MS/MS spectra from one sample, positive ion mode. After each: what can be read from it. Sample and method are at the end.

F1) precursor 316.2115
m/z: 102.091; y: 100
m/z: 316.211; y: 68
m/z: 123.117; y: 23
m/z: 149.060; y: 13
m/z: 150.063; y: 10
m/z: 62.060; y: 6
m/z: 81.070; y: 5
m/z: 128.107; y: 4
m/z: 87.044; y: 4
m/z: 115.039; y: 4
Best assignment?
C16H30NO5+; most likely C16H29NO5 as [M+H]+. No structure assigned. Estimated probability 0.88. Elutes at 2.0 min.
Ranked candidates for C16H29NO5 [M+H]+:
- COC(=O)CCC(=O)OCCN1C(C)(C)CC(O)CC1(C)C 0.11
- CC1(C)CC(OC(=O)CCCC(=O)O)CC(C)(C)N1CCO (in silico) 0.03
- COC(=O)CCC(=O)OC1CC(C)(C)N(CCO)C(C)(C)C1 (in silico) 0.03
- something else 0.83
Assigned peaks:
- 62.060 C2H8NO+
- 81.070 C6H9+
- 102.091 C5H12NO+
- 123.117 C9H15+
- 128.107 C7H14NO+
- 149.060 C9H9O2+
- 316.211 C16H30NO5+ precursor

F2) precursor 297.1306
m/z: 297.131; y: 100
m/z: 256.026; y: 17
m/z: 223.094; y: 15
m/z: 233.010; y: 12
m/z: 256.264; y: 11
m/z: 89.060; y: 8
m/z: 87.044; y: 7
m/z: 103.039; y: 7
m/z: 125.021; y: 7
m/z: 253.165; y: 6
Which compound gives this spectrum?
Ion formula probably C13H22NaO6+. A better scan would help confirm this. Estimated probability 0.88. Elutes at 2.0 min.
Assigned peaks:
- 87.044 C4H7O2+
- 89.060 C4H9O2+
- 103.039 C4H7O3+
- 125.021 C4H6NaO3+
- 223.094 C10H16NaO4+ (C3H6O2 lost)
- 297.131 C13H22NaO6+ precursor

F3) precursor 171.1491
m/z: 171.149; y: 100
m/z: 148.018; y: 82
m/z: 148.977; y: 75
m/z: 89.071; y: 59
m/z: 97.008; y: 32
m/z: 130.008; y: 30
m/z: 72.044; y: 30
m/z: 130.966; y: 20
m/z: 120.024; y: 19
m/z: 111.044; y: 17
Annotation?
The ion is C9H19N2O+. A better scan would help confirm this. Some main peaks are unassigned, so the spectrum may be mixed. Elutes at 2.0 min.

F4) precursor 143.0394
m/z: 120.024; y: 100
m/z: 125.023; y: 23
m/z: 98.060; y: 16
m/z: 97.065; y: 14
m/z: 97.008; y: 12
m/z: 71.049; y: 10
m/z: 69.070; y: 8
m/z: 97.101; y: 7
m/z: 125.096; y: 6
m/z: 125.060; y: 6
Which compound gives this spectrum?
By mass alone: 98.060 C5H8NO+, 97.065 C6H9O+, 71.049 C4H7O+, 69.070 C5H9+. Elutes at 2.0 min.

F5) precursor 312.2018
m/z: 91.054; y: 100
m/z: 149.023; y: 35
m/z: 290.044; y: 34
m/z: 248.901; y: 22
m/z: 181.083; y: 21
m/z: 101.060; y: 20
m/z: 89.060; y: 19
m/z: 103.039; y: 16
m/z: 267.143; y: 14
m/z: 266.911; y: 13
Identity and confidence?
C13H30NO7+; most likely C13H26O7 as [M+NH4]+. No structure assigned. A better scan would help confirm this. Estimated probability 0.72. Elutes at 2.0 min.
Assigned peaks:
- 89.060 C4H9O2+
- 91.054 C7H7+
- 101.060 C5H9O2+
- 103.039 C4H7O3+
- 267.143 C11H23O7+ (C2H7N lost)

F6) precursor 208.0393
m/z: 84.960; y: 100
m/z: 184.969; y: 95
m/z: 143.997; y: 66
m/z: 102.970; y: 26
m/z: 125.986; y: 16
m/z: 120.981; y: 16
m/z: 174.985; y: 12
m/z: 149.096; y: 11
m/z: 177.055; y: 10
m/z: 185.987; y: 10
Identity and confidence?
No confident match or formula. Elutes at 2.0 min.

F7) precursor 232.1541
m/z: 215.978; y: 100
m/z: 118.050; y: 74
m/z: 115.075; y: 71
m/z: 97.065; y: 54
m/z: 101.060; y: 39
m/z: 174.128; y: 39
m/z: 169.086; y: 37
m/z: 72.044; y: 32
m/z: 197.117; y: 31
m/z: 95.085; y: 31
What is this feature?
The ion is C11H22NO4+. Estimated probability 0.93. Elutes at 2.0 min.
Assigned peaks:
- 95.085 C7H11+
- 97.065 C6H9O+
- 101.060 C5H9O2+
- 115.075 C6H11O2+
- 169.086 C9H13O3+ (C2H9NO lost)
- 197.117 C11H17O3+ (H2O + NH3 lost)

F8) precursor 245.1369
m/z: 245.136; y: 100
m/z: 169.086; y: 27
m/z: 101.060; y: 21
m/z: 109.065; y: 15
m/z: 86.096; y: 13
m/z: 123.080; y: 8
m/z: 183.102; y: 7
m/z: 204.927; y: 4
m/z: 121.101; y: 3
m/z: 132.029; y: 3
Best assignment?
By mass alone: 123.080 C8H11O+, 121.101 C9H13+, 109.065 C7H9O+, 101.060 C5H9O2+, 86.096 C5H12N+. Often a marker: 86.096 (leucine or isoleucine immonium); isomers are possible. Elutes at 1.9 min.

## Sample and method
Source given for the study: built environment
Instrument: Q Exactive
Run details: surface location: floor_office; setting: research building; material: cloth surface swab; method: C18 positive ESI Q Exactive Plus; extract: 50% ethanol
Study: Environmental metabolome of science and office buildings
